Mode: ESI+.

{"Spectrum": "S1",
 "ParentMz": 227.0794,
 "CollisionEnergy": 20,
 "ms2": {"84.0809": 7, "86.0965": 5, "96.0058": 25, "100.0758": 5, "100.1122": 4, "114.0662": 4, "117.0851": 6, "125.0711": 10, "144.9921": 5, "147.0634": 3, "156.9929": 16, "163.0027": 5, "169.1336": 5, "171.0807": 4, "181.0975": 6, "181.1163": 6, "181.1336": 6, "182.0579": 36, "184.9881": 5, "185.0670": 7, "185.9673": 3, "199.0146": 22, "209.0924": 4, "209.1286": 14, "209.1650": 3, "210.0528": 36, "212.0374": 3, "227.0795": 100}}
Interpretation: [M+Na]+ of C11H12N2O2; best candidate, uncertain: Tryptophan, NC(Cc1c[nH]c2ccccc12)C(=O)O.
Candidates for C11H12N2O2 [M+Na]+, with the chance of each: Tryptophan, NC(Cc1c[nH]c2ccccc12)C(=O)O (56%); other (44%)
Assigned peaks: 227.0795 precursor; 210.0528 C11H9NNaO2+; 182.0579 C10H9NNaO+; 125.0711 C6H9N2O+; 100.0758 C5H10NO+; 96.0058 C2H3NNaO2+; 84.0809 C5H10N+

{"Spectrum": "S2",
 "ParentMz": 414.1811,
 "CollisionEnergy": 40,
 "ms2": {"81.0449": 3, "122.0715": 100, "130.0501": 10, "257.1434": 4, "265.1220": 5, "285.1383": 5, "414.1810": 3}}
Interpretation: Tentative composition C17H28N5O5S+.
Candidates for C17H27N5O5S [M+H]+, with the chance of each: COCCCN1C(=O)C2CC(NC(=O)c3cc(C)n(C)n3)CN2CCS1(=O)=O (15%); other (85%)
Assigned peaks: 414.1810 precursor; 285.1383 C12H21N4O2S+; 265.1220 C10H21N2O4S+; 130.0501 C5H8NO3+; 122.0715 C6H8N3+

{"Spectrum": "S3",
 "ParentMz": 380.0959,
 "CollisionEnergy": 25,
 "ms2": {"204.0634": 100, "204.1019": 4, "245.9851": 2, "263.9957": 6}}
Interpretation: Tentative composition C15H19NNaO9+. A better scan would help confirm this.
Candidates for C15H19NO9 [M+Na]+, with the chance of each: COc1cc(NC(C)=O)ccc1OC1OC(C(=O)O)C(O)C(O)C1O (8%); 2-methoxyacetaminophen glucuronide, COc1cc(OC2OC(C(=O)O)C(O)C(O)C2O)ccc1NC(C)=O (3%); CC(=O)Nc1cc(O)c(C)cc1OC1OC(C(=O)O)C(O)C(O)C1O (3%); other (86%)
Assigned peaks: 204.1019 C12H14NO2+; 204.0634 C9H11NNaO3+

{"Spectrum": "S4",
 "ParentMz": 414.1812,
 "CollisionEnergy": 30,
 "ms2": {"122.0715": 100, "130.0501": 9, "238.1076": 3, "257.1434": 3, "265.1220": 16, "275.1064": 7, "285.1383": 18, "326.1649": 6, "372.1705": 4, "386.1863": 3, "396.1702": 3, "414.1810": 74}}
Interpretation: Tentative composition C17H28N5O5S+.
Candidates for C17H27N5O5S [M+H]+, with the chance of each: COCCCN1C(=O)C2CC(NC(=O)c3cc(C)n(C)n3)CN2CCS1(=O)=O (15%); other (85%)
Assigned peaks: 414.1810 precursor; 326.1649 C14H24N5O2S+; 285.1383 C12H21N4O2S+; 275.1064 C11H19N2O4S+; 265.1220 C10H21N2O4S+; 130.0501 C5H8NO3+; 122.0715 C6H8N3+

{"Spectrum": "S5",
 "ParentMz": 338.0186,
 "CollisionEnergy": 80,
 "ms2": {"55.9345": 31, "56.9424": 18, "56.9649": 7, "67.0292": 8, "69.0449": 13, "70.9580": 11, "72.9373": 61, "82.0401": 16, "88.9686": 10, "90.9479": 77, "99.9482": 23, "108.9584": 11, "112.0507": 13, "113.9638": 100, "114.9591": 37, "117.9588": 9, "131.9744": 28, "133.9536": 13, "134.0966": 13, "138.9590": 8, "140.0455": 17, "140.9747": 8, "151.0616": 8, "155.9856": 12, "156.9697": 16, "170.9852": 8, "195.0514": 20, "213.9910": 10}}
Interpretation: Reads as inorganic or metal-containing ion.

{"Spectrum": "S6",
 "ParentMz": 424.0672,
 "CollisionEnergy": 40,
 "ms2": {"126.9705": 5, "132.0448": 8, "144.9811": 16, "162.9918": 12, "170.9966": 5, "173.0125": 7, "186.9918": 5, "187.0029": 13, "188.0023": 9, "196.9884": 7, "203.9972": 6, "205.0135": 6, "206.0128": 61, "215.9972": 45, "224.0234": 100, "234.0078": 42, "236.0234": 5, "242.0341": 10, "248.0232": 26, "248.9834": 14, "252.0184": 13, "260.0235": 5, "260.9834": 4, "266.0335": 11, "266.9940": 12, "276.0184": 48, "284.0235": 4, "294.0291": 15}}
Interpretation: Reads as metal adduct ion.

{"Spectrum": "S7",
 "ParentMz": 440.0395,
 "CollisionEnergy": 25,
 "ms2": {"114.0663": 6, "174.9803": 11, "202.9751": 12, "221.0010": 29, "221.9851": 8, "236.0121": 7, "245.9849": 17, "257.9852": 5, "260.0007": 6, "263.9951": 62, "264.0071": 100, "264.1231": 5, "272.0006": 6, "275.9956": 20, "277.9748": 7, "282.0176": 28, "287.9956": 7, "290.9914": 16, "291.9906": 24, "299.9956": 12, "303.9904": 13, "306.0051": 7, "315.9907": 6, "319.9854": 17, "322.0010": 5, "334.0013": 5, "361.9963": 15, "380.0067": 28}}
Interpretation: Reads as iron adduct ion (FeC17H20O10+).

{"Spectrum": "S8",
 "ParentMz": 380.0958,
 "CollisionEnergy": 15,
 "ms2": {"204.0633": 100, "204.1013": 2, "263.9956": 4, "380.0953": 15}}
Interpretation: Ion C15H19NNaO9+, likely [M+Na]+ of C15H19NO9; structure open.
Candidates for C15H19NO9 [M+Na]+, with the chance of each: COc1cc(NC(C)=O)ccc1OC1OC(C(=O)O)C(O)C(O)C1O (11%); 2-methoxyacetaminophen glucuronide, COc1cc(OC2OC(C(=O)O)C(O)C(O)C2O)ccc1NC(C)=O (5%); CC(=O)Nc1cc(O)c(C)cc1OC1OC(C(=O)O)C(O)C(O)C1O (4%); other (80%)
Assigned peaks: 380.0953 precursor; 204.0633 C9H11NNaO3+

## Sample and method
Source given for the study: Homo sapiens
Project: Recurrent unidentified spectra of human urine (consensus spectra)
